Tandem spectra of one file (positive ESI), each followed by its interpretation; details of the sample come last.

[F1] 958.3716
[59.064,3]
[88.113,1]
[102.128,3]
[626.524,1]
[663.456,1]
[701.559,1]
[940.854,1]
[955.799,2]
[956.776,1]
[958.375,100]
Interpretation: Low-mass fragments fit 102.128 C6H16N+, 88.113 C5H14N+. Observed at 10.5 min.

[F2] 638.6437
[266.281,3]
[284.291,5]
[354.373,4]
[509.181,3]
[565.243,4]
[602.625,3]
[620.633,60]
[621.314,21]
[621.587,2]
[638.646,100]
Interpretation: Likely the lipid Cer 41:0;O2 (C41H83NO3, [M+H]+). This scan alone may not settle the call. Estimated probability 0.71. Observed at 9.0 min.
Peak formulas, by exact mass: m/z 638.646 precursor | m/z 620.633 C41H82NO2+ loss of H2O | m/z 602.625 C41H80NO+ loss of 2 H2O | m/z 354.373 C23H48NO+

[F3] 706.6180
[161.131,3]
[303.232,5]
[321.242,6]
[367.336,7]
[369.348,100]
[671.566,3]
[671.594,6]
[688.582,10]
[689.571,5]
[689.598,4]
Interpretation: Composition C47H80NO3+; not identified further. This scan alone may not settle the call. Observed at 9.9 min.

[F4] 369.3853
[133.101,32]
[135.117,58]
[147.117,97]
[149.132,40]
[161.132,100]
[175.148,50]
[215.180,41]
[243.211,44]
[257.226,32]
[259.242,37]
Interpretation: Candidate ion formulas, none certain: C23H49N2O+ (score 0.18, explains 63%). Low-mass fragments fit 161.132 C12H17+, 149.132 C11H17+, 147.117 C11H15+, 135.117 C10H15+, 133.101 C10H13+. Observed at 10.6 min.

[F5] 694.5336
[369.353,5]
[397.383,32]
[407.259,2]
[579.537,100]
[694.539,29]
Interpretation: Tentative composition C37H77NO8P+. This scan alone may not settle the call. Observed at 11.0 min.

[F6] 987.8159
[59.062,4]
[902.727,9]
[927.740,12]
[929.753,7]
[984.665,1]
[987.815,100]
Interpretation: A weak lead: PS O-50:2, C56H108NO9P, [M+NH4]+. This scan alone may not settle the call. Estimated probability 0.63. Observed at 10.2 min.
Peak formulas, by exact mass: m/z 987.815 precursor | m/z 929.753 C54H106O9P+ loss of C2H6N2 | m/z 927.740 C54H104O9P+ loss of C2H8N2

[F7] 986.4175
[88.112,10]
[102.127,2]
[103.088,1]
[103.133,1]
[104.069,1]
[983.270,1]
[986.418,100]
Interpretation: Low-mass fragments fit 103.088 C4H11N2O+, 102.127 C6H16N+, 88.112 C5H14N+. Observed at 10.5 min.

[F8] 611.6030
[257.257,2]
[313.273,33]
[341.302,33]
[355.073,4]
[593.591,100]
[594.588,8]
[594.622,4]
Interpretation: Tentative composition C39H79O4+. Observed at 9.3 min.

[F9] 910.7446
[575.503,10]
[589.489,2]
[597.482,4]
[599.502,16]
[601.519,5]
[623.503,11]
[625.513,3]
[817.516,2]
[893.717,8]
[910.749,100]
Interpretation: C57H100NO7+; most likely C57H96O7 as [M+NH4]+. No structure assigned. Likely class: Glycerolipids. Estimated probability 0.91. Observed at 9.7 min.
Peak formulas, by exact mass: m/z 910.749 precursor | m/z 893.717 C57H97O7+ loss of NH3 | m/z 623.503 C41H67O4+ | m/z 601.519 C39H69O4+ | m/z 599.502 C39H67O4+ | m/z 575.503 C37H67O4+

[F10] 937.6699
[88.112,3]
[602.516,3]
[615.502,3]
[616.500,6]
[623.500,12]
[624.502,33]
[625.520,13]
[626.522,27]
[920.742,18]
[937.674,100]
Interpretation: Tentative composition C59H94KO6+. Another ion of the same compound would help confirm this. Estimated probability 0.53. Observed at 9.8 min.
Peak formulas, by exact mass: m/z 937.674 precursor | m/z 626.522 C43H71K+• | m/z 624.502 C43H69K+• | m/z 616.500 C41H69KO+• | m/z 615.502 C39H67O5+

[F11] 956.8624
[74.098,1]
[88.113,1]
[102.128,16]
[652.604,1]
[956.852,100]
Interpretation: Tentative composition C61H114NO6+. Estimated probability 0.88. Observed at 10.3 min.
Peak formulas, by exact mass: m/z 652.604 C44H78NO2+

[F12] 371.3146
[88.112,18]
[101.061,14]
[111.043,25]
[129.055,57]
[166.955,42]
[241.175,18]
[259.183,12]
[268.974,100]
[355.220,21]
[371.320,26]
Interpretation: Composition C22H43O4+; not identified further. This scan alone may not settle the call. Observed at 10.1 min.

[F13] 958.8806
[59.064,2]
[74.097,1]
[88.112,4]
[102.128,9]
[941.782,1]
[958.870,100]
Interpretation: Tentative composition C61H116NO6+. Estimated probability 0.59. Observed at 10.5 min.

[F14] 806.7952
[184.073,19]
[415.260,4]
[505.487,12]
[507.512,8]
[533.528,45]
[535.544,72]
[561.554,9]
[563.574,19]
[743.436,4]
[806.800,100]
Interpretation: Tentative composition C52H104NO4+. Estimated probability 0.62. Observed at 11.2 min.
Peak formulas, by exact mass: m/z 806.800 precursor | m/z 563.574 C38H75O2+ | m/z 535.544 C36H71O2+ | m/z 533.528 C36H69O2+ | m/z 507.512 C34H67O2+

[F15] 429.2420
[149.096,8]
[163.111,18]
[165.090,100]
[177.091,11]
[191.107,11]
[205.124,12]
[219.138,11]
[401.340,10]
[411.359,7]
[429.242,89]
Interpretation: Candidate ion formulas, none certain: C22H38O6P+ (score 0.17, explains 76%). Observed at 9.2 min.

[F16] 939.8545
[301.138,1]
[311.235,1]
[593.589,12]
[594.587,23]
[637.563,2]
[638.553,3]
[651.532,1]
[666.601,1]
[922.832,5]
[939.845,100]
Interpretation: Tentative composition C61H112NO5+. What was isolated is the M+1 isotope of that ion. Observed at 11.2 min.

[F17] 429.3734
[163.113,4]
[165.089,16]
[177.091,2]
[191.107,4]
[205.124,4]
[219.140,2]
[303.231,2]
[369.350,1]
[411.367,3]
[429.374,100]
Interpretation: Composition C29H49O2+; not identified further. This scan alone may not settle the call. Observed at 11.3 min.

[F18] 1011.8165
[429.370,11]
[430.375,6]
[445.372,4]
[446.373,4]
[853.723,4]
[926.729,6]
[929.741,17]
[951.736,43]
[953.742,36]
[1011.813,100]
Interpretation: Tentative composition C65H107N2O6+. Another ion of the same compound would help confirm this. Estimated probability 0.67. Observed at 10.2 min.
Peak formulas, by exact mass: m/z 1011.813 precursor | m/z 953.742 C62H99NO6+• | m/z 951.736 C62H97NO6+• | m/z 929.741 C64H97O4+ loss of CH10N2O2 | m/z 926.729 C60H96NO6+ loss of C5H11N

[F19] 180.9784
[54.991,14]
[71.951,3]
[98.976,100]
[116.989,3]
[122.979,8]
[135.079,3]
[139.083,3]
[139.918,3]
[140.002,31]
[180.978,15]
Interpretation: Reads as inorganic or metal-containing ion. Estimated probability 0.80. Observed at 9.7 min.

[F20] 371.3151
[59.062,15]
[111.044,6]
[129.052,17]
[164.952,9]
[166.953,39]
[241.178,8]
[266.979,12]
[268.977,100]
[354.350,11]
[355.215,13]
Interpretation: Tentative composition C22H43O4+. This spectrum alone may not be enough to confirm it. Some main peaks are unassigned, so the spectrum may be mixed. Observed at 9.7 min.

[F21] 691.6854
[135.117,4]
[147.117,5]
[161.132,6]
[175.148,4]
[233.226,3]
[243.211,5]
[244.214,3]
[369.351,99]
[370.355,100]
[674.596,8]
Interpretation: Low-mass fragments fit 161.132 C12H17+, 147.117 C11H15+. Observed at 10.6 min.

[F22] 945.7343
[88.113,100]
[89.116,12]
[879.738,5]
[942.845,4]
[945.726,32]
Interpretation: Composition C59H102KO6+; not identified further. Another ion of the same compound would help confirm this. Observed at 10.5 min.

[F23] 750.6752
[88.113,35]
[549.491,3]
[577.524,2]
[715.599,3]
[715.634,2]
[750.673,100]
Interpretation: Candidate ion formulas, none certain: C50H88NO3+ (score 0.48, explains 85%). Low-mass fragments fit 88.113 C5H14N+. Observed at 9.6 min.

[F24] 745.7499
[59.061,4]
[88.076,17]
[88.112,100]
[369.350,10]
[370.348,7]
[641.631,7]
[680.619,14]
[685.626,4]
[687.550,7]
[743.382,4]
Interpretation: Low-mass fragments fit 88.112 C5H14N+, 88.076 C4H10NO+. Observed at 9.3 min.

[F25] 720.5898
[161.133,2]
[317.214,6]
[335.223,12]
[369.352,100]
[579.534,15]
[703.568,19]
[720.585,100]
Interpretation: Tentative composition C45H79NNaO4+. Another ion of the same compound would help confirm this. Estimated probability 0.88. Observed at 8.9 min.
Peak formulas, by exact mass: m/z 720.585 precursor | m/z 703.568 C45H76NaO4+ loss of NH3 | m/z 369.352 C27H45+ | m/z 335.223 C20H31O4+

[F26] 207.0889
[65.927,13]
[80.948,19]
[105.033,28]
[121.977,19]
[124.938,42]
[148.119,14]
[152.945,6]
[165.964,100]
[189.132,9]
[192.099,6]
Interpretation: Reads as calcium adduct ion (CaC8H18NONa+). Estimated probability 0.67. Observed at 11.2 min.

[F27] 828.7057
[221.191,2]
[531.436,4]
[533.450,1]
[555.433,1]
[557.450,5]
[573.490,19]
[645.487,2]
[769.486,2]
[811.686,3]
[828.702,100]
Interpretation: Tentative composition C52H94NO6+. Observed at 9.6 min.
Peak formulas, by exact mass: m/z 828.702 precursor | m/z 811.686 C52H91O6+ loss of NH3 | m/z 573.490 C37H65O4+ | m/z 221.191 C15H25O+

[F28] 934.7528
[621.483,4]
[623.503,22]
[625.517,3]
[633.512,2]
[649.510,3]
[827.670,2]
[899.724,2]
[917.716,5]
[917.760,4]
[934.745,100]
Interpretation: Tentative composition C59H100NO7+. Observed at 9.7 min.
Peak formulas, by exact mass: m/z 934.745 precursor | m/z 649.510 C42H67NO4+• | m/z 625.517 C41H69O4+ | m/z 623.503 C41H67O4+

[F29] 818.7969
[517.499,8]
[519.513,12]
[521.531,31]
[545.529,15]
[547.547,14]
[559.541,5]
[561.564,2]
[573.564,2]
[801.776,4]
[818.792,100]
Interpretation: Tentative composition C53H104NO4+. Another ion of the same compound would help confirm this. Estimated probability 0.64. Observed at 11.1 min.
Peak formulas, by exact mass: m/z 818.792 precursor | m/z 573.564 C39H73O2+ | m/z 561.564 C38H73O2+ | m/z 559.541 C38H71O2+ | m/z 547.547 C37H71O2+ | m/z 545.529 C37H69O2+ | m/z 521.531 C35H69O2+ | m/z 519.513 C35H67O2+ | m/z 517.499 C35H65O2+

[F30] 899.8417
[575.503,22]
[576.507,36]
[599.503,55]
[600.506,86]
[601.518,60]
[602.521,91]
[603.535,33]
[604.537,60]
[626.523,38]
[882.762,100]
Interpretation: Tentative composition C59H111O5+. Another ion of the same compound would help confirm this. Observed at 10.4 min.

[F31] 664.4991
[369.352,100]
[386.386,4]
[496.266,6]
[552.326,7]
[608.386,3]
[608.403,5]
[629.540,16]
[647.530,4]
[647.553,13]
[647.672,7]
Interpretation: Tentative composition C39H70NO5S+. This scan alone may not settle the call. Estimated probability 0.75. Observed at 10.8 min.

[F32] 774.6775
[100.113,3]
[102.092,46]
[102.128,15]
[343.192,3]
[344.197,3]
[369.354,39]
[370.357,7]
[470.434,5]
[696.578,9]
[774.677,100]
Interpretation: Low-mass fragments fit 102.128 C6H16N+, 100.113 C6H14N+. Observed at 10.6 min.

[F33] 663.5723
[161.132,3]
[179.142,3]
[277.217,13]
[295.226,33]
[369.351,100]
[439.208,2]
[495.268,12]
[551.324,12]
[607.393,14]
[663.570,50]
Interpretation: C45H75O3+; most likely C45H74O3 as [M+H]+. No structure assigned. Estimated probability 0.98. Observed at 9.5 min.
Peak formulas, by exact mass: m/z 663.570 precursor | m/z 369.351 C27H45+ | m/z 295.226 C18H31O3+ | m/z 277.217 C18H29O2+
Chance of each structure for C45H74O3 [M+H]+: CCCCCc1oc(CCCCCCC(=O)OC2CCC3(C)C(=CCC4C3CCC3(C)C(C(C)CCCC(C)C)CCC43)C2)c(C)c1C: 14% | not listed: 86%

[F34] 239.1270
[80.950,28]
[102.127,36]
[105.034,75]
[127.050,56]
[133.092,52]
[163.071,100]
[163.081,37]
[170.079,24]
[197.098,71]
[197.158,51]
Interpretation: Low-mass fragments fit 102.127 C6H16N+. Observed at 11.2 min.

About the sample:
Sample origin: Mus musculus
Strain: C57BL/6
Time: 16 weeks of age
Treatment: high-fat diet
Material: plasma
Title: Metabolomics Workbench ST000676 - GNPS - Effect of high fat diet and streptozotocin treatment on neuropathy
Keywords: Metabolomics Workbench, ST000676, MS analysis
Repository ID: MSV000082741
